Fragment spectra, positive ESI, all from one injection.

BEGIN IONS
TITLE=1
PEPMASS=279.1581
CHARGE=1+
219.0559 100
95.0852 81 C7H11+
109.1011 73 C8H13+
261.2193 52
123.1163 50 C9H15+
121.1004 46 C9H13+
137.1316 44 C10H17+
135.1158 42 C10H15+
81.0699 42 C6H9+
195.1170 41 C15H15+
209.1321 40
223.1474 39
255.0225 39
149.1314 39 C11H17+
237.1625 38
107.0852 36 C8H11+
261.1850 33
234.1342 33
237.0909 31
251.1065 29
219.1369 29 C14H19O2+
69.0700 29 C5H9+
237.1272 29
83.0851 27 C6H11+
71.0856 26 C5H11+
207.1181 25
167.1060 25 C10H15O2+
139.1116 23 C9H15O+
END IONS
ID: The ion is C16H23O4+. (p = 0.94). Observed at 11.2 min.

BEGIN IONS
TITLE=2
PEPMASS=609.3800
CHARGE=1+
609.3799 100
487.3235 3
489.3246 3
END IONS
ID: C28H58NaO12+; most likely C28H58O12 as [M+Na]+. No structure assigned. Another ion of the same compound would help confirm this. (p = 0.88). Observed at 6.1 min.

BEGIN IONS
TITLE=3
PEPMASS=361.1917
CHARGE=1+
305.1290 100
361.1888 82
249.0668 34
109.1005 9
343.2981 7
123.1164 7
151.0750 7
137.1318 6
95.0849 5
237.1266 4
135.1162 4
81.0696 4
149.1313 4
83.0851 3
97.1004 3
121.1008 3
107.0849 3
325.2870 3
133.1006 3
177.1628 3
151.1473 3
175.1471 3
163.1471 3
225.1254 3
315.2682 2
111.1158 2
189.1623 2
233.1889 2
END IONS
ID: Losses from the precursor: C4H8 to 305.1290. By mass alone: 137.1318 C10H17+, 123.1164 C9H15+, 109.1005 C8H13+, 95.0849 C7H11+. Tentative formulas, best first: C20H26FN2O3+ 0.14. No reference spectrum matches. Observed at 11.3 min.

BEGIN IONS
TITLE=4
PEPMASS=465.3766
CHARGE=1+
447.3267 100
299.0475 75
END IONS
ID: The ion is C25H53O7+. A better scan would help confirm this. Observed at 10.4 min.

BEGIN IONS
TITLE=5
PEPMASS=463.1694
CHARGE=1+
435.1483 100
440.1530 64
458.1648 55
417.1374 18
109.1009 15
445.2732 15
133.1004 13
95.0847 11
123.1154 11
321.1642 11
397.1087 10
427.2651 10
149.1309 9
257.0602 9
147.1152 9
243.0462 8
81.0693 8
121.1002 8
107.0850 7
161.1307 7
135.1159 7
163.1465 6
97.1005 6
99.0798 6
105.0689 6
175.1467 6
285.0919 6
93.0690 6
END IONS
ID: By mass alone: 135.1159 C10H15+, 133.1004 C10H13+, 121.1002 C9H13+, 109.1009 C8H13+, 107.0850 C8H11+, 105.0689 C8H9+, 99.0798 C6H11O+, 97.1005 C7H13+, 95.0847 C7H11+, 93.0690 C7H9+, 81.0693 C6H9+. No confident formula. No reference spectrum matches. Observed at 9.7 min.

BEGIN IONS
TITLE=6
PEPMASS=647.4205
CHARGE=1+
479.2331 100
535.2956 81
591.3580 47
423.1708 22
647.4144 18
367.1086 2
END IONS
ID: Losses from the precursor: C4H8 to 591.3580. Tentative formulas, best first: C41H60O4P+ 0.45; C31H59N4O10+ 0.12. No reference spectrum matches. Observed at 13.6 min.

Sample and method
Source given for the study: environmental samples
Acquired on: LTQ Orbitrap Elite
Run details: material: sea spray aerosol on filter
Title: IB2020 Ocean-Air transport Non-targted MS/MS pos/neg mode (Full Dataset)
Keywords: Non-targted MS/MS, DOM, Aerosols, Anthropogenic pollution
